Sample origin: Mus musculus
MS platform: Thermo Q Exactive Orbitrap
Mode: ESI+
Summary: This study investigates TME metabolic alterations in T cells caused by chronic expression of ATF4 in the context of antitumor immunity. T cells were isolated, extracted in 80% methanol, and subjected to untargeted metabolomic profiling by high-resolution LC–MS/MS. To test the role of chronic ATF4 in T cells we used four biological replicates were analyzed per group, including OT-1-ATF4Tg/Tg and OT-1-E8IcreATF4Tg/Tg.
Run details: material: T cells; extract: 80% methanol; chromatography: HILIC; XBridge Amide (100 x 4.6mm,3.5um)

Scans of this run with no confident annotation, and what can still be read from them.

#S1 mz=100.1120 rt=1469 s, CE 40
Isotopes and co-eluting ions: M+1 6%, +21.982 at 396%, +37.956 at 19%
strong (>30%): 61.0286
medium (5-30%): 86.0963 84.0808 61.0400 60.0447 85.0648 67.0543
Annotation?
Best ion formula, uncertain: C6H14N+. Some main peaks are unassigned, so the spectrum may be mixed.

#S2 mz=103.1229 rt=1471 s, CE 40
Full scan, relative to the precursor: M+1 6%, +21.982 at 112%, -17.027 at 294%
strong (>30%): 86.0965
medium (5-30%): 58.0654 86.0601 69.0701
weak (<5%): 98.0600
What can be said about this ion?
Likely Cadaverine, NCCCCCN (C5H14N2, [M+H]+). Likely class: Organonitrogen compounds. (p = 0.75).
Peak assignments: 58.0654 = C3H8N+ loss of C2H7N | 86.0965 = C5H12N+ loss of NH3
Candidates for C5H14N2 [M+H]+, with the chance of each: Cadaverine, NCCCCCN (0.75) | other (0.25)

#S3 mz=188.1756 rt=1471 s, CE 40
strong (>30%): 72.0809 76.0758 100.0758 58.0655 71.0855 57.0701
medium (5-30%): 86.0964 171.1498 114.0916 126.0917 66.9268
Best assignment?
Likely N1-Acetylspermidine, CC(=O)NCCCNCCCCN or a close isomer (C9H21N3O, [M+H]+). Likely class: Carboximidic acids and derivatives. (p = 0.73) The spectrum may be mixed.
Peak assignments: 57.0701 = C4H9+ loss of C5H13N3O | 58.0655 = C3H8N+ loss of C6H14N2O | 71.0855 = C5H11+ loss of C4H11N3O | 72.0809 = C4H10N+ loss of C5H12N2O | 76.0758 = C3H10NO+ loss of C6H12N2 | 86.0964 = C5H12N+ loss of C4H10N2O | 100.0758 = C5H10NO+ loss of C4H12N2 | 114.0916 = C6H12NO+ loss of C3H10N2 | 171.1498 = C9H19N2O+ loss of NH3
Candidates for C9H21N3O [M+H]+, with the chance of each: N1-Acetylspermidine, CC(=O)NCCCNCCCCN (0.48) | N8-Acetylspermidine, CC(=O)NCCCCNCCCN (0.03) | other (0.49)

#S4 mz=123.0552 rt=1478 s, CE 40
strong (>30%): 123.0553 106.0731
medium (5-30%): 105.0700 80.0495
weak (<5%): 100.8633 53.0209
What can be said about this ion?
Best ion formula, uncertain: C6H7N2O+. The spectrum may be mixed.

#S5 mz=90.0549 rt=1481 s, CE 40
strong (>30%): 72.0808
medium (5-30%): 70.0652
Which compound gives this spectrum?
Ion formula C3H8NO2+; adduct and structure open. Some main peaks are unassigned, so the spectrum may be mixed. The spectrum may be mixed.

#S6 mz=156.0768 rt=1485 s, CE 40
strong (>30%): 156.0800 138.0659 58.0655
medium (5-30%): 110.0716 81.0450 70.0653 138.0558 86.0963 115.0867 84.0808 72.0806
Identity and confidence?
Losses from the precursor: H2O to 138.0659. Formula candidates: C6H10N3O2+ 0.93. Top candidate: [M+H]+ of C6H9N3O2. Assuming C6H10N3O2+: main product ions: 138.0659 C6H8N3O+, 110.0716 C5H8N3+, 84.0808 C5H10N+, 81.0450 C4H5N2+, 72.0806 C4H10N+, 70.0653 C4H8N+, 58.0655 C3H8N+. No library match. The spectrum may be mixed.

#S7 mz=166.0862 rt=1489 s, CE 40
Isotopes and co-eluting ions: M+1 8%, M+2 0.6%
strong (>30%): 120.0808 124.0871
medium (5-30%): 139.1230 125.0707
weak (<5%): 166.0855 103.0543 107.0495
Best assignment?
Likely Phenylalanine, NC(Cc1ccccc1)C(=O)O (C9H11NO2, [M+H]+). Likely class: Carboxylic acids and derivatives. (p = 0.89).
Peak assignments: 120.0808 = C8H10N+ phenylalanine immonium | 166.0855 = precursor
Candidates for C9H11NO2 [M+H]+, with the chance of each: Phenylalanine, NC(Cc1ccccc1)C(=O)O (0.89) | other (0.11)

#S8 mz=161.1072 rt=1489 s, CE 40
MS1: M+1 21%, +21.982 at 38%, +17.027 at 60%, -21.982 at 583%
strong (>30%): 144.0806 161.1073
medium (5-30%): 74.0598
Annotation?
C10H13N2+; most likely C10H12N2 as [M+H]+. No structure assigned. (p = 0.76).
Peak assignments: 144.0806 = C10H10N+ loss of NH3 | 161.1073 = precursor
Candidates for C10H12N2 [M+H]+, with the chance of each: Tryptamine, NCCc1c[nH]c2ccccc12 (0.18) | (2-methyl-3H-indol-5-yl)methanamine, CC1=Nc2ccc(CN)cc2C1 (0.05) | other (0.77)

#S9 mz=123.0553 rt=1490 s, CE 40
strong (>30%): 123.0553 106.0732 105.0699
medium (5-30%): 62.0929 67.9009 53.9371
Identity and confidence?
Best ion formula, uncertain: C6H7N2O+. A better scan would help confirm this. The spectrum may be mixed.

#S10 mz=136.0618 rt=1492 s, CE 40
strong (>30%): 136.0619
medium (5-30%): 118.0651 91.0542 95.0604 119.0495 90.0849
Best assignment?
Best ion formula, uncertain: C5H6N5+. A better scan would help confirm this. The spectrum may be mixed.

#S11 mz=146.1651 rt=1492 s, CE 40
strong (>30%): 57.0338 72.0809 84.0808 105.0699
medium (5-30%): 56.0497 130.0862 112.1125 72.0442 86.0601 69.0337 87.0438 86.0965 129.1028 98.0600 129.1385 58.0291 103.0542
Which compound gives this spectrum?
Ion formula C7H20N3+; adduct and structure open. The spectrum may be mixed.

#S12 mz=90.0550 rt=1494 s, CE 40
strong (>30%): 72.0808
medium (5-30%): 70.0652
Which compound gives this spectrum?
Ion formula C3H8NO2+; adduct and structure open. Some main peaks are unassigned, so the spectrum may be mixed. The spectrum may be mixed.

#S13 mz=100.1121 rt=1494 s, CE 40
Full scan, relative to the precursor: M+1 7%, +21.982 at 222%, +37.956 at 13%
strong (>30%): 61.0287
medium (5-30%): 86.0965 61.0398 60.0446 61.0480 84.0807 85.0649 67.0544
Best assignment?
Best ion formula, uncertain: C6H14N+. Some main peaks are unassigned, so the spectrum may be mixed.

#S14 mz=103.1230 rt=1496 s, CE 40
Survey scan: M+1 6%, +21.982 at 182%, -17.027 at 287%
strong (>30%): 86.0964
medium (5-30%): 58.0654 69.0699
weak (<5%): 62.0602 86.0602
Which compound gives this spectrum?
Likely Cadaverine, NCCCCCN (C5H14N2, [M+H]+). Likely class: Organonitrogen compounds. (p = 0.75).
Peak assignments: 58.0654 = C3H8N+ loss of C2H7N | 86.0964 = C5H12N+ loss of NH3
Candidates for C5H14N2 [M+H]+, with the chance of each: Cadaverine, NCCCCCN (0.75) | other (0.25)

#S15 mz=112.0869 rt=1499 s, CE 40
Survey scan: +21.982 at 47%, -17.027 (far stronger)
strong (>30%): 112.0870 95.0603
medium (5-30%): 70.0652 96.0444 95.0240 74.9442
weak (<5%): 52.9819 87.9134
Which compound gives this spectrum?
C5H10N3+; most likely C5H9N3 as [M+H]+. No structure assigned. (p = 0.87).
Peak assignments: 70.0652 = C4H8N+ loss of CH2N2 | 95.0603 = C5H7N2+ loss of NH3 | 112.0870 = precursor
Candidates for C5H9N3 [M+H]+, with the chance of each: Histamine, NCCc1c[nH]cn1 (0.28) | 2,5-dihydropyrrole-1-carboximidamide, N=C(N)N1CC=CC1 (0.13) | other (0.59)
